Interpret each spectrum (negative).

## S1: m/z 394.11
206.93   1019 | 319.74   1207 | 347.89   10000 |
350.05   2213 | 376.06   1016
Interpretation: Best ion formula, uncertain: C17H20N3O6S-. Another ion of the same compound would help confirm this. Retention time: 238 s. Collision energy 35.

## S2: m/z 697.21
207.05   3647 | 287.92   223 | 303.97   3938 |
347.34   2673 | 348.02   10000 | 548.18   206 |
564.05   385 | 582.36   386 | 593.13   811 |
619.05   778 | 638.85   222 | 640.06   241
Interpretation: [2M-H]- of C16H19N3O4S; a weak lead is Ampicillin, CC1(C)SC2C(NC(=O)C(N)c3ccccc3)C(=O)N2C1C(=O)O or something close to it. Another ion of the same compound would help confirm this. Retention time: 240 s. Collision energy 35.

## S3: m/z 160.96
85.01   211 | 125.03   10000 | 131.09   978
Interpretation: Best ion formula, uncertain: C6H3Cl2O-. Possibly formed in the source. Retention time: 242 s. Collision energy 35.

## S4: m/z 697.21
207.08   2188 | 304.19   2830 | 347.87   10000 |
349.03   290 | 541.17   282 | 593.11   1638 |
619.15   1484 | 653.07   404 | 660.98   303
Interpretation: Best ion formula, uncertain: C32H37N6O8S2-. Another ion of the same compound would help confirm this. Retention time: 242 s. Collision energy 35.

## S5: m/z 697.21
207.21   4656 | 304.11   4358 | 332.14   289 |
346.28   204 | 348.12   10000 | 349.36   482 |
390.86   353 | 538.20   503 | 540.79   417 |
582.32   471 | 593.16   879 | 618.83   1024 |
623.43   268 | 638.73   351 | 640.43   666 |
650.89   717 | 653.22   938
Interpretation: [2M-H]- of C16H19N3O4S; a weak lead is Ampicillin, CC1(C)SC2C(NC(=O)C(N)c3ccccc3)C(=O)N2C1C(=O)O or something close to it. Another ion of the same compound would help confirm this. Retention time: 244 s. Collision energy 35.

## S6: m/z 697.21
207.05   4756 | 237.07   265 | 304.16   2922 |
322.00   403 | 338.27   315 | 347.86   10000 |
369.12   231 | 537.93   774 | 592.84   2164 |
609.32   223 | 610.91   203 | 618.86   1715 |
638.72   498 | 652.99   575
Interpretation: Best ion formula, uncertain: C32H37N6O8S2-. Another ion of the same compound would help confirm this. Retention time: 245 s. Collision energy 35.

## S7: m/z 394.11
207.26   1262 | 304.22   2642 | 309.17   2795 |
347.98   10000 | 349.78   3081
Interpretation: Best ion formula, uncertain: C17H20N3O6S-. Another ion of the same compound would help confirm this. Retention time: 247 s. Collision energy 35.

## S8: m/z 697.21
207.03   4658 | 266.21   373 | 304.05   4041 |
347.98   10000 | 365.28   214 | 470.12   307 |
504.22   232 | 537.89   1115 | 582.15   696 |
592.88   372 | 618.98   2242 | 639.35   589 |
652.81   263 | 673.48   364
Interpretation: [2M-H]- of C16H19N3O4S; a weak lead is Ampicillin, CC1(C)SC2C(NC(=O)C(N)c3ccccc3)C(=O)N2C1C(=O)O or something close to it. Another ion of the same compound would help confirm this. Retention time: 247 s. Collision energy 35.

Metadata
Listed for the study as a whole: Jatropha curcas, blank sample
Instrument: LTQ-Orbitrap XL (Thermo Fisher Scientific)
This injection: isolate: KDRI2022_SE15_JC0001; tissue: fruit; dev stage: stage 1 (female flower-buds); organism: Jatropha curcas
Study: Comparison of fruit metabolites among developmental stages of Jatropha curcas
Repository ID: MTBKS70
